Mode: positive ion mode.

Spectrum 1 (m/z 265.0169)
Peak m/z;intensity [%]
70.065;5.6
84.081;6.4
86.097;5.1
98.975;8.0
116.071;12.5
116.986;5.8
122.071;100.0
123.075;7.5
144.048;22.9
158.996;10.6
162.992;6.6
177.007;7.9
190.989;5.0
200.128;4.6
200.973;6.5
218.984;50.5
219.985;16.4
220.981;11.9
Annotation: No confident formula. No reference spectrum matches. Observed at 0.3 min.

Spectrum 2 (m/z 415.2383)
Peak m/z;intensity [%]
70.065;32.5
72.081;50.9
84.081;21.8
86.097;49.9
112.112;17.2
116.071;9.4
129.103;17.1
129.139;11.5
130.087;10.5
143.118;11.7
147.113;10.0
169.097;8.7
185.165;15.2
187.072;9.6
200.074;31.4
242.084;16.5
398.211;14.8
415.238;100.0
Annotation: Precursor loses NH3 to 398.211. By mass alone: 129.139 C7H17N2+, 116.071 C5H10NO2+, 112.112 C7H14N+, 86.097 C5H12N+, 84.081 C5H10N+, 72.081 C4H10N+, 70.065 C4H8N+. Possible markers: 86.097 (leucine or isoleucine immonium), 84.081 (lysine or pipecolate immonium), 70.065 (proline immonium). Candidate ion formulas, none certain: C19H35N4O4S+, score 0.23. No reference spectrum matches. Observed at 0.7 min.

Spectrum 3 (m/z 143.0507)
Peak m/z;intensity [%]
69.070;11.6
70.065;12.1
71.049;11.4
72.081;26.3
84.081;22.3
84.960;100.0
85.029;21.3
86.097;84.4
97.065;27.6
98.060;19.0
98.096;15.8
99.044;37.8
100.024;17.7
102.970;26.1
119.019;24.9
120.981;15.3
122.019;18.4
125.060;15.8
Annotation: By mass alone: 70.065 C4H8N+, 69.070 C5H9+. No confident formula. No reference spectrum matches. Observed at 0.8 min.

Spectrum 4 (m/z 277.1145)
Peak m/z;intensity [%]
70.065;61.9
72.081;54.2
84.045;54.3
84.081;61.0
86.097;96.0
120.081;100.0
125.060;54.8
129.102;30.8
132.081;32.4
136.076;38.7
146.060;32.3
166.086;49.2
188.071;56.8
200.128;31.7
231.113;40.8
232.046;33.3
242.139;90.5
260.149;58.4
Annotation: Tentative composition C12H18N2NaO4+. This ion alone may not settle the call. Observed at 1.2 min.
Peaks:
- 70.065 C4H8N+
- 72.081 C4H10N+
- 84.045 C4H6NO+
- 84.081 C5H10N+
- 86.097 C5H12N+
- 120.081 C8H10N+
- 125.060 C7H9O2+
- 129.102 C6H13N2O+
- 132.081 C9H10N+
- 136.076 C8H10NO+
- 146.060 C9H8NO+
- 166.086 C9H12NO2+
- 188.071 C11H10NO2+
- 200.128 C10H18NO3+

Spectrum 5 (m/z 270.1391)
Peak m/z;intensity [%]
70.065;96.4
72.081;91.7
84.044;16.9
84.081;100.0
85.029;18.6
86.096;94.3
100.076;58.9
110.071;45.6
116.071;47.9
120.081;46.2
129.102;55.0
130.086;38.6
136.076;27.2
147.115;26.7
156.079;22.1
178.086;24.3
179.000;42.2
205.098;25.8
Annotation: By mass alone: 120.081 C8H10N+, 86.096 C5H12N+, 84.081 C5H10N+, 84.044 C4H6NO+, 72.081 C4H10N+, 70.065 C4H8N+. Possible markers: 120.081 (phenylalanine immonium), 86.096 (leucine or isoleucine immonium), 84.081 (lysine or pipecolate immonium). No confident formula. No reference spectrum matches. Observed at 1.3 min.

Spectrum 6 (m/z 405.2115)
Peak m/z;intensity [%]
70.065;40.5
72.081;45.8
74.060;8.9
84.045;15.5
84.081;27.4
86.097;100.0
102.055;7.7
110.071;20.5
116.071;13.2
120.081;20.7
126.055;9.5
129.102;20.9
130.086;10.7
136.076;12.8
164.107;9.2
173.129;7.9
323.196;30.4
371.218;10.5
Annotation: Tentative composition C20H29N4O5+. This ion alone may not settle the call. Observed at 2.0 min.
Peaks:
- 70.065 C4H8N+
- 72.081 C4H10N+
- 74.060 C3H8NO+
- 84.045 C4H6NO+
- 84.081 C5H10N+
- 86.097 C5H12N+
- 102.055 C4H8NO2+
- 110.071 C5H8N3+
- 116.071 C5H10NO2+
- 120.081 C8H10N+
- 126.055 C6H8NO2+
- 129.102 C6H13N2O+
- 130.086 C6H12NO2+
- 136.076 C8H10NO+
- 164.107 C10H14NO+
- 173.129 C8H17N2O2+
- 323.196 C17H27N2O4+

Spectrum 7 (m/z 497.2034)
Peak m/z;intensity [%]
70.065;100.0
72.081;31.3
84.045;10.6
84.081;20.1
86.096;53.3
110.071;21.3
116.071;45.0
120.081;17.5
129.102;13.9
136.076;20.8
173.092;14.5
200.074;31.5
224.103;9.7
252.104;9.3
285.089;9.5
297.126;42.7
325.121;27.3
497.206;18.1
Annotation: By mass alone: 120.081 C8H10N+, 116.071 C5H10NO2+, 86.096 C5H12N+, 84.081 C5H10N+, 84.045 C4H6NO+, 72.081 C4H10N+, 70.065 C4H8N+. Possible markers: 120.081 (phenylalanine immonium), 86.096 (leucine or isoleucine immonium), 84.081 (lysine or pipecolate immonium). No confident formula. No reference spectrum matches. Observed at 2.1 min.

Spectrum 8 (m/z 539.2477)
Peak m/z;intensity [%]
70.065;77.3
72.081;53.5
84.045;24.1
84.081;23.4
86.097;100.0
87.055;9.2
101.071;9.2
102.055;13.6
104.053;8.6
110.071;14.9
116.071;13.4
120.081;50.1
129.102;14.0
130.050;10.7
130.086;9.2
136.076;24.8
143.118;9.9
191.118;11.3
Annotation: Tentative composition C26H36N4NaO7+. This ion alone may not settle the call. Observed at 2.3 min.
Peaks:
- 70.065 C4H8N+
- 72.081 C4H10N+
- 84.045 C4H6NO+
- 84.081 C5H10N+
- 86.097 C5H12N+
- 87.055 C3H7N2O+
- 101.071 C4H9N2O+
- 102.055 C4H8NO2+
- 110.071 C5H8N3+
- 116.071 C5H10NO2+
- 120.081 C8H10N+
- 129.102 C6H13N2O+
- 130.050 C5H8NO3+
- 130.086 C6H12NO2+
- 136.076 C8H10NO+
- 143.118 C7H15N2O+
- 191.118 C11H15N2O+

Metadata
Source: Mus musculus
MS platform: Q-Exactive
Preparation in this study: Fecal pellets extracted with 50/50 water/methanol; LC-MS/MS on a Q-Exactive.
Time: collection 1
Medium: high-fat diet
Dose: 8 weeks
Setting: On counter
Latitude and longitude as deposited: 32.84 N, 117.26 W
Treatment: room air control
Cage: 4
Material: feces
Genotype: LDLR knockout
Extract: 50/50 water/methanol
Data set: Mouse Fecal Metabolites
